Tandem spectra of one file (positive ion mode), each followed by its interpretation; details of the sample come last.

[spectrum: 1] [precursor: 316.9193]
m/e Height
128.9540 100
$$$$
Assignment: Likely inorganic or metal-containing ion. A better scan would help confirm this. It comes off at 11.2 min. CE 15.

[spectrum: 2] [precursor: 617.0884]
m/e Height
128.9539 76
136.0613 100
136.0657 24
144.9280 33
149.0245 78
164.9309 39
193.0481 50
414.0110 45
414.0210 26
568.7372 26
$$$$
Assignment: Neutral losses: C8H13NO5 to 414.0110. It comes off at 11.3 min. CE 15.

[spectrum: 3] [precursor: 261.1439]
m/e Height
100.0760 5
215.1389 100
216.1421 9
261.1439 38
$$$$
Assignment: Ion C11H21N2O5+, likely [M+H]+ of C11H20N2O5; structure open. It comes off at 11.4 min. CE 15.
Peak assignments: 100.0760 C5H10NO+ | 215.1389 C10H19N2O3+ | 261.1439 C11H21N2O5+ precursor

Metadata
MS platform: Waters SYNAPT G2-S
